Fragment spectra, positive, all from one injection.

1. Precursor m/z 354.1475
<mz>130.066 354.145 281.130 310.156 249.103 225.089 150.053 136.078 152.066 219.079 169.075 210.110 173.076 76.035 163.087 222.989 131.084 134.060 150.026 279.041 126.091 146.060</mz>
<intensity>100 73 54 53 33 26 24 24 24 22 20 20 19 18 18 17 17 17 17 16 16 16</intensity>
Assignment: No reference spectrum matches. Formula: undetermined. Small ions: 130.066 C9H8N+, 126.091 C7H12NO+. Often a marker: 130.066 (indole methylene); isomers are possible. RT = 75 s

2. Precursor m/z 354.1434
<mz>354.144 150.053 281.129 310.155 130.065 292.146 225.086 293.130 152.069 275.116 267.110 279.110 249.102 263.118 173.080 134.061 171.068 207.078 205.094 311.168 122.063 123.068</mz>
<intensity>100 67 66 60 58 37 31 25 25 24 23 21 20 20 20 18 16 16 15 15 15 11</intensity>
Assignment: Ion C19H20N3O4+, likely [M+H]+ of C19H19N3O4; structure open. RT = 88 s.
Peak assignments: 123.068 = C7H9NO+•; 130.065 = C9H8N+; 134.061 = C8H8NO+; 171.068 = C11H9NO+•; 249.102 = C16H13N2O+ (C3H7NO3 lost); 263.118 = C17H15N2O+ (C2H5NO3 lost); 275.116 = C15H17NO4+•; 281.129 = C17H17N2O2+ (C2H3NO2 lost); 292.146 = C18H18N3O+ (CH2O3 lost); 310.155 = C18H20N3O2+ (CO2 lost); 354.144 = C19H20N3O4+ precursor
Ranked candidates for C19H19N3O4 [M+H]+: Cc1ncc(CO)c(C2NC(C(=O)O)Cc3c2[nH]c2ccccc32)c1O, p=46%; Cc1ncc(CO)c(C=NC(Cc2c[nH]c3ccccc23)C(=O)O)c1O, p=9%; O=C(O)C1=CC(=CC=NC(Cc2c[nH]c3ccccc23)C(=O)O)CCN1, p=3%; something else, p=42%

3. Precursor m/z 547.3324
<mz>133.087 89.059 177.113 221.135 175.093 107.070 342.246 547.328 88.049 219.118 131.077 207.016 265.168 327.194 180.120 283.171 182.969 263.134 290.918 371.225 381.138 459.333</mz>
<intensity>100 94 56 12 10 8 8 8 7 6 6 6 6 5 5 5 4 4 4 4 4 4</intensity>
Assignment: Likely dodecaethylene glycol, OCCOCCOCCOCCOCCOCCOCCOCCOCCOCCOCCOCCO (C24H50O13, [M+H]+). RT = 82 s.
Peak assignments: 89.059 = C4H9O2+ (*CCOCCO); 107.070 = C4H11O3+ (*OCCOCCO); 133.087 = C6H13O3+ (*CCOCCOCCO); 547.328 = C24H51O13+ precursor
Ranked candidates for C24H50O13 [M+H]+: dodecaethylene glycol, OCCOCCOCCOCCOCCOCCOCCOCCOCCOCCOCCOCCO, p=83%; OCCOCCOCCOCCOCCOCCCCOCCOCCOCCOCCOCCOO, p=5%; something else, p=12%

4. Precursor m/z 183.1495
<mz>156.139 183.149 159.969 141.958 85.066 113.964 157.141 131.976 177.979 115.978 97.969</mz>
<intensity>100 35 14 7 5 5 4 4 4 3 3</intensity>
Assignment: Ion C10H19N2O+, likely [M+H]+ of C10H18N2O; structure open. A better scan would help confirm this. RT = 77 s.
Peak assignments: 156.139 = C9H18NO+ (HCN lost); 183.149 = C10H19N2O+ precursor

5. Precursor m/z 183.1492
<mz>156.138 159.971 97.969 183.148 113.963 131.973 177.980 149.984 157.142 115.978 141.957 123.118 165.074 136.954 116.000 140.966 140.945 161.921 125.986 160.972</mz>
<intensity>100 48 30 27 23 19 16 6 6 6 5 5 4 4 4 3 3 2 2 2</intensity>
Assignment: Ion C10H19N2O+, likely [M+H]+ of C10H18N2O; structure open. Some main peaks are unassigned, so the spectrum may be mixed. RT = 98 s

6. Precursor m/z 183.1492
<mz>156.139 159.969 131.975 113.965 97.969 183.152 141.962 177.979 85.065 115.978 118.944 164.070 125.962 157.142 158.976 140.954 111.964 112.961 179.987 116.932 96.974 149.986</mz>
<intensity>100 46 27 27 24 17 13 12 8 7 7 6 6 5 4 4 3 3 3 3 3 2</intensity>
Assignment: Ion C10H19N2O+, likely [M+H]+ of C10H18N2O; structure open. Some main peaks are unassigned, so the spectrum may be mixed. RT = 100 s

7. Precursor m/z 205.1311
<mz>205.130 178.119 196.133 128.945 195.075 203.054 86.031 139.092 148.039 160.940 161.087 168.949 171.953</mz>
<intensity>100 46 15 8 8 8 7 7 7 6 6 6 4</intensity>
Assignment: Ion formula C10H18N2NaO+; adduct and structure open. A better scan would help confirm this. RT = 74 s

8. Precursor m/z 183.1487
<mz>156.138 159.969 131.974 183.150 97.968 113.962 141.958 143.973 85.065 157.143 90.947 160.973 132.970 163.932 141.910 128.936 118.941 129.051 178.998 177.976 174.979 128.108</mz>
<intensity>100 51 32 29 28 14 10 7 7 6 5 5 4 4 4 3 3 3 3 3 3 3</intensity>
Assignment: Ion C10H19N2O+, likely [M+H]+ of C10H18N2O; structure open. RT = 102 s

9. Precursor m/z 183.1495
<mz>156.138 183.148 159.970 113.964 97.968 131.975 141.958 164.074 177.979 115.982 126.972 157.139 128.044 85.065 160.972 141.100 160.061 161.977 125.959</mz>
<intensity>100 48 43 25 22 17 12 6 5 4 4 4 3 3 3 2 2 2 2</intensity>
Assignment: Ion C10H19N2O+, likely [M+H]+ of C10H18N2O; structure open. RT = 75 s

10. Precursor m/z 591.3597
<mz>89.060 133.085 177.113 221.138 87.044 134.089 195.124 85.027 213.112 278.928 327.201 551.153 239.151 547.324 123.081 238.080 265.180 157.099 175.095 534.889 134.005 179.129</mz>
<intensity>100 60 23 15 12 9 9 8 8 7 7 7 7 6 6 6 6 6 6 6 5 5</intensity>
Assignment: Likely HO-PEG13-OH, OCCOCCOCCOCCOCCOCCOCCOCCOCCOCCOCCOCCOCCO (C26H54O14, [M+H]+). RT = 104 s.
Peak assignments: 87.044 = C4H7O2+; 89.060 = C4H9O2+ (*CCOCCO); 123.081 = C8H11O+; 133.085 = C6H13O3+ (*CCOCCOCCO); 177.113 = C8H17O4+ (*CCOCCOCCOCCO); 213.112 = C11H17O4+; 221.138 = C10H21O5+ (*CCOCCOCCOCCOCCO); 265.180 = C16H25O3+; 327.201 = C14H31O8+ (*OCCOCCOCCOCCOCCOCCOCCO)
Ranked candidates for C26H54O14 [M+H]+: HO-PEG13-OH, OCCOCCOCCOCCOCCOCCOCCOCCOCCOCCOCCOCCOCCO, p=83%; something else, p=17%

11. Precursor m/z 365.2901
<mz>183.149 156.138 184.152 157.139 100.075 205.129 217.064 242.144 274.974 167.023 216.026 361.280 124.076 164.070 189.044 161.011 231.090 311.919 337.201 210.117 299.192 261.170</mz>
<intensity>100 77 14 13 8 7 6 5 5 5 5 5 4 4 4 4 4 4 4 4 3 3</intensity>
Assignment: Best ion formula, uncertain: C20H37N4O2+. This ion alone may not settle the call. RT = 88 s.
Peak assignments: 100.075 = C5H10NO+; 124.076 = C7H10NO+; 156.138 = C9H18NO+; 164.070 = C9H10NO2+; 183.149 = C10H19N2O+ (C10H18N2O lost)

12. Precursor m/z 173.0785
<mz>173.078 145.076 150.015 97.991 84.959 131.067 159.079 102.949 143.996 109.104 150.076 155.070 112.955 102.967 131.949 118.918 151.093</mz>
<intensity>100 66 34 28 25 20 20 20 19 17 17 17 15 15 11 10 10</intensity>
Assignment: Ion formula C6H14NaO4+; adduct and structure open. This ion alone may not settle the call. Some main peaks are unassigned, so the spectrum may be mixed. RT = 89 s

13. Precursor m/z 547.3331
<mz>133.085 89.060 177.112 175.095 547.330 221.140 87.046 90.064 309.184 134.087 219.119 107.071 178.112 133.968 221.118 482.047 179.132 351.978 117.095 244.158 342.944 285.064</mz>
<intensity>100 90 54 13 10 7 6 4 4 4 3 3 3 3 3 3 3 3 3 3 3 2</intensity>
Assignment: Likely dodecaethylene glycol, OCCOCCOCCOCCOCCOCCOCCOCCOCCOCCOCCOCCO (C24H50O13, [M+H]+). A better scan would help confirm this. RT = 84 s.
Peak assignments: 89.060 = C4H9O2+ (*CCOCCO); 133.085 = C6H13O3+ (*CCOCCOCCO); 177.112 = C8H17O4+ (*CCOCCOCCOCCO); 547.330 = C24H51O13+ precursor
Ranked candidates for C24H50O13 [M+H]+: dodecaethylene glycol, OCCOCCOCCOCCOCCOCCOCCOCCOCCOCCOCCOCCO, p=77%; OCCOCCOCCOCCOCCOCCCCOCCOCCOCCOCCOCCOO, p=5%; something else, p=18%

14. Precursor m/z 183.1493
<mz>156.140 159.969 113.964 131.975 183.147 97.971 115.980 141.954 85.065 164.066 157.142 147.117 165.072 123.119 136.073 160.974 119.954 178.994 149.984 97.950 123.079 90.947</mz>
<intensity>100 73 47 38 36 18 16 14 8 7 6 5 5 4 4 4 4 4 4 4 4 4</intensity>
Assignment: Ion formula C10H19N2O+; adduct and structure open. A better scan would help confirm this. Some main peaks are unassigned, so the spectrum may be mixed. RT = 97 s

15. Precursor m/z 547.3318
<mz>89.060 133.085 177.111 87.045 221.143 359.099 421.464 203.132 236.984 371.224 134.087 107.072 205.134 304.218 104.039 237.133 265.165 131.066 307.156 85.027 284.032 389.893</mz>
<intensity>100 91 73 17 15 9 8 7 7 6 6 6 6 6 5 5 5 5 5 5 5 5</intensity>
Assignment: Likely dodecaethylene glycol, OCCOCCOCCOCCOCCOCCOCCOCCOCCOCCOCCOCCO (C24H50O13, [M+H]+). A better scan would help confirm this. RT = 81 s.
Peak assignments: 85.027 = C4H5O2+; 87.045 = C4H7O2+; 89.060 = C4H9O2+ (*CCOCCO); 133.085 = C6H13O3+ (*CCOCCOCCO); 177.111 = C8H17O4+ (*CCOCCOCCOCCO); 237.133 = C10H21O6+ (*OCCOCCOCCOCCOCCO); 265.165 = C12H25O6+ (*CCOCCOCCOCCOCCOCCO)
Ranked candidates for C24H50O13 [M+H]+: dodecaethylene glycol, OCCOCCOCCOCCOCCOCCOCCOCCOCCOCCOCCOCCO, p=77%; OCCOCCOCCOCCOCCOCCCCOCCOCCOCCOCCOCCOO, p=5%; something else, p=18%

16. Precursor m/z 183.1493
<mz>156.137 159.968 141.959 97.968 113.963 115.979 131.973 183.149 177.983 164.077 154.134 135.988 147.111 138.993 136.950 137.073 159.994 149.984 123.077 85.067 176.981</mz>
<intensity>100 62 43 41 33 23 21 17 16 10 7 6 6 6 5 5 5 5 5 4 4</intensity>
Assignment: Ion formula C10H19N2O+; adduct and structure open. A better scan would help confirm this. Some main peaks are unassigned, so the spectrum may be mixed. RT = 103 s

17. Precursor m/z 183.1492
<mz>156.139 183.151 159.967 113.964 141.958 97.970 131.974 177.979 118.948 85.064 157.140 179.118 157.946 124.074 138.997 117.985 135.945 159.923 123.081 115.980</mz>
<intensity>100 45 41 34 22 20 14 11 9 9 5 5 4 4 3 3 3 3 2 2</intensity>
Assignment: Ion formula C10H19N2O+; adduct and structure open. A better scan would help confirm this. RT = 99 s

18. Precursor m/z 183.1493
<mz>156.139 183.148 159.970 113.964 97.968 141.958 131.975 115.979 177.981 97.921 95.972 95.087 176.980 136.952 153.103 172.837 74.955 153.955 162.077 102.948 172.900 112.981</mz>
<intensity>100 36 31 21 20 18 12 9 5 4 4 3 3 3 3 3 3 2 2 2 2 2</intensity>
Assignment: Ion formula C10H19N2O+; adduct and structure open. A better scan would help confirm this. RT = 96 s

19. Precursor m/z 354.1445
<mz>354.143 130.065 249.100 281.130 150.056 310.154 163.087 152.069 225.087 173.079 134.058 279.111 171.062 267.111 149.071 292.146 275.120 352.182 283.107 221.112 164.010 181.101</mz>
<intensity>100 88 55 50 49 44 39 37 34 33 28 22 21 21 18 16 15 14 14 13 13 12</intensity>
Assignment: Best ion formula, uncertain: C19H20N3O4+. RT = 87 s.
Peak assignments: 130.065 = C9H8N+; 149.071 = C8H9N2O+; 150.056 = C8H8NO2+; 163.087 = C9H11N2O+ (C10H9NO3 lost); 181.101 = C14H13+ (C5H7N3O4 lost); 225.087 = C10H13N2O4+ (C9H7N lost); 249.100 = C13H15NO4+•; 281.130 = C17H17N2O2+ (C2H3NO2 lost); 283.107 = C16H15N2O3+ (C3H5NO lost); 310.154 = C18H20N3O2+ (CO2 lost); 354.143 = C19H20N3O4+ precursor

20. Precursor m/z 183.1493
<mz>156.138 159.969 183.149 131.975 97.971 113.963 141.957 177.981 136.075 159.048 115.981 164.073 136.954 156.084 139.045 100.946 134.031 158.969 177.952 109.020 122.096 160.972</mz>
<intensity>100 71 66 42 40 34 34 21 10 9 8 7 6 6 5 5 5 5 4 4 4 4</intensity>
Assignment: Ion C10H19N2O+, likely [M+H]+ of C10H18N2O; structure open. Some main peaks are unassigned, so the spectrum may be mixed. RT = 74 s

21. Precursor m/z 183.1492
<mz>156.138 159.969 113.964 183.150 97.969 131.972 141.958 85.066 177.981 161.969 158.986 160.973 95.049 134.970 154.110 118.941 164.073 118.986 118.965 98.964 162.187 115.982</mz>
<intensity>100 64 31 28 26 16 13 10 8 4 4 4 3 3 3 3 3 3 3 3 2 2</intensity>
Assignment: Ion C10H19N2O+, likely [M+H]+ of C10H18N2O; structure open. Some main peaks are unassigned, so the spectrum may be mixed. RT = 99 s

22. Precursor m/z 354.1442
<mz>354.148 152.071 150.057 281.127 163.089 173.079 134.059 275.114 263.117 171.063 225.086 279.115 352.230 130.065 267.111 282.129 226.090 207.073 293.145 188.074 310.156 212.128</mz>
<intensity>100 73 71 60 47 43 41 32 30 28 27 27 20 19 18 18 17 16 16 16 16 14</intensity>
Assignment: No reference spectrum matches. Formula: undetermined. Neutral losses: CO2 to 310.156. Small ions: 130.065 C9H8N+. Often a marker: 130.065 (indole methylene); isomers are possible. RT = 87 s

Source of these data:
Organism or sample type: Homo sapiens
Acquired on: maXis
Study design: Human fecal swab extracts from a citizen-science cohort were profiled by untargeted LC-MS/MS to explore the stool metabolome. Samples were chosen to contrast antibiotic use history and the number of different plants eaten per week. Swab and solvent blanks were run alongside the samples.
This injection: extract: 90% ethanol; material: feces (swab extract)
Study: AMG 500 09202016
